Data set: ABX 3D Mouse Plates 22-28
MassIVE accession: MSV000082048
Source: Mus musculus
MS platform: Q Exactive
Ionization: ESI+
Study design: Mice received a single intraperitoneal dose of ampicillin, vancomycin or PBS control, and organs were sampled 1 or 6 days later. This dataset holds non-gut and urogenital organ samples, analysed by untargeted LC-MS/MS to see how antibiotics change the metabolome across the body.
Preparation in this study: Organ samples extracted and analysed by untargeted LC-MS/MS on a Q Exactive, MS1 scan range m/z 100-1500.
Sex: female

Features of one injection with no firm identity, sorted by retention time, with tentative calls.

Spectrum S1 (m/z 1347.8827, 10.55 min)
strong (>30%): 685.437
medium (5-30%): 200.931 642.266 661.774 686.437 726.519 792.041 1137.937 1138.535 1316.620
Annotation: Best ion formula, uncertain: C84H126NaO8P2+. Another ion of the same compound would help confirm this. Much of the strong signal is not assigned to this ion.

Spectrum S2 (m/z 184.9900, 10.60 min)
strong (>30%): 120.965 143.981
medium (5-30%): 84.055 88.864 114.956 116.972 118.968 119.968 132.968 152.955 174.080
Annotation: Likely inorganic or metal-containing ion.

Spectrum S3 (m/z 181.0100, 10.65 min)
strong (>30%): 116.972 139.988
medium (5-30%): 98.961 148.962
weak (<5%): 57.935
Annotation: Likely inorganic or metal-containing ion.

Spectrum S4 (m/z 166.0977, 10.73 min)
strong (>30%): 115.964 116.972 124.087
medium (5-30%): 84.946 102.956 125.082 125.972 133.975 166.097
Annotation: Composition C8H12N3O+; not identified further. This scan alone may not settle the call. Much of the strong signal is not assigned to this ion.

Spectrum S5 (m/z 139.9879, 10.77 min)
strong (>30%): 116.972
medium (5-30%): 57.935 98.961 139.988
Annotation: Likely inorganic or metal-containing ion.

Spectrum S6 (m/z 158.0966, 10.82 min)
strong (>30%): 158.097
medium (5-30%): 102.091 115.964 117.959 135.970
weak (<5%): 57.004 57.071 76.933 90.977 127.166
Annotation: Likely inorganic or metal-containing ion.

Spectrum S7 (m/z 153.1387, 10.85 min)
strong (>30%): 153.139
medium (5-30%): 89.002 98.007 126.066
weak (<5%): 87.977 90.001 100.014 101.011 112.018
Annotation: Best ion formula, uncertain: C9H17N2+. This scan alone may not settle the call.

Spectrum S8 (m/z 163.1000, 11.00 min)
strong (>30%): 163.098 [precursor]
medium (5-30%): 105.034 122.071 [C6H8N3+]
weak (<5%): 121.077 [C7H9N2+] 123.093 [C7H11N2+]
Annotation: Best ion formula, uncertain: C8H11N4+.

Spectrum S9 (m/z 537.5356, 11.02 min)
strong (>30%): 282.278 [C18H36NO+]
medium (5-30%): 281.294 [C18H37N2+] 283.281 299.305 [C18H39N2O+] 436.808 449.007
weak (<5%): 322.753 397.288 514.749
Annotation: [M+H]+ of C34H68N2O2; a weak lead is N-[2-(hexadecanoylamino)ethyl]hexadecanamide, CCCCCCCCCCCCCCCC(=O)NCCNC(=O)CCCCCCCCCCCCCCC or something close to it. Class: Fatty Acyls.
Candidates for C34H68N2O2 [M+H]+, with the chance of each: N-[2-(hexadecanoylamino)ethyl]hexadecanamide, CCCCCCCCCCCCCCCC(=O)NCCNC(=O)CCCCCCCCCCCCCCC 0.67; something else 0.33

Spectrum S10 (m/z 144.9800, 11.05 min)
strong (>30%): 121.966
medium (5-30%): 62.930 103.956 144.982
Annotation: Likely inorganic or metal-containing ion. This scan alone may not settle the call.

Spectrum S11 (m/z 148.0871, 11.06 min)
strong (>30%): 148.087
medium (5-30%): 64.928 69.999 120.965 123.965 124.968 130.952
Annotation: Best ion formula, uncertain: C8H10N3+. This scan alone may not settle the call.

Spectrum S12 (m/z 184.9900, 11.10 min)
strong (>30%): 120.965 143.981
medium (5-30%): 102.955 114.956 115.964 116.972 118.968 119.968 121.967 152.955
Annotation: Likely inorganic or metal-containing ion.

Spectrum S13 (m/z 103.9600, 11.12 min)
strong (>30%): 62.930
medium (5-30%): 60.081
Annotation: Likely inorganic or metal-containing ion. This scan alone may not settle the call.

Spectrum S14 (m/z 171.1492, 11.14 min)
strong (>30%): 72.045 [C3H6NO+] 89.071 [C3H9N2O+] 116.972 171.150 [precursor]
medium (5-30%): 83.086 [C6H11+] 87.977 88.938 121.957 139.069 139.988
weak (<5%): 55.987
Annotation: [M+H]+ of C9H18N2O; best candidate, uncertain: 3-Cyclohexyl-1,1-dimethylurea, CN(C)C(=O)NC1CCCCC1.
Candidates for C9H18N2O [M+H]+, with the chance of each: 3-Cyclohexyl-1,1-dimethylurea, CN(C)C(=O)NC1CCCCC1 0.56; something else 0.44

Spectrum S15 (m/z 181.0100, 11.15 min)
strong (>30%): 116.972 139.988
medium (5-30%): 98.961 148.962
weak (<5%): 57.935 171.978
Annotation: Likely inorganic or metal-containing ion.

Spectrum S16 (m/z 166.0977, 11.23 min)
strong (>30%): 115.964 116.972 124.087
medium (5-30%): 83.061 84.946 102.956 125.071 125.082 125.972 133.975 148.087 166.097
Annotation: Composition C8H12N3O+; not identified further. This scan alone may not settle the call. Much of the strong signal is not assigned to this ion.

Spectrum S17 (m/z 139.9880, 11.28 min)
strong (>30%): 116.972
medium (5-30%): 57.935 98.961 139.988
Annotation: Likely inorganic or metal-containing ion.

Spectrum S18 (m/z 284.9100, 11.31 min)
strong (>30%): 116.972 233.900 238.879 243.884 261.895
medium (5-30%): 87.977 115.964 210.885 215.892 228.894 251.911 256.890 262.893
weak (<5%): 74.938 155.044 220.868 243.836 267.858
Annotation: Likely inorganic or metal-containing ion.

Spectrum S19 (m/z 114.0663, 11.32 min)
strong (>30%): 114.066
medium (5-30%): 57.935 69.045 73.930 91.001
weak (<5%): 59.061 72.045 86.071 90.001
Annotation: Ion C4H8N3O+, likely [M+H]+ of C4H7N3O; structure open.

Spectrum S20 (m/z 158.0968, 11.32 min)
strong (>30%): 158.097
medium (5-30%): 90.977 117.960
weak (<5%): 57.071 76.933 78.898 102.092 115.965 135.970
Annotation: Likely inorganic or metal-containing ion. This scan alone may not settle the call.

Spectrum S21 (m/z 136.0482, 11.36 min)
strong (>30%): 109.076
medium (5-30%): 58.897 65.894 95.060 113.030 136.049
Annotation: Composition C4H7N3NaO+; not identified further. Another ion of the same compound would help confirm this.

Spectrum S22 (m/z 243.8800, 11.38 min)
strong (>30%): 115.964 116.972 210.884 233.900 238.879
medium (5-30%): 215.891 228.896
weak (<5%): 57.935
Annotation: Likely inorganic or metal-containing ion.

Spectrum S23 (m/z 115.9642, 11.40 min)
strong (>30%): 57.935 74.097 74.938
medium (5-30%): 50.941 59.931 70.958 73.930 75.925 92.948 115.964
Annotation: Likely inorganic or metal-containing ion.

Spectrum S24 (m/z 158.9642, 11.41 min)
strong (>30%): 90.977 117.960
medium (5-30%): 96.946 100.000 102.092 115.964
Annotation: Likely inorganic or metal-containing ion.

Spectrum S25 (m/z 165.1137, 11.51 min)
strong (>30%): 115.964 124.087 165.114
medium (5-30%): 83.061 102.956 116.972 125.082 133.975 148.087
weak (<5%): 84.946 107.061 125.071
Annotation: Best ion formula, uncertain: C8H13N4+. This scan alone may not settle the call. Much of the strong signal is not assigned to this ion.
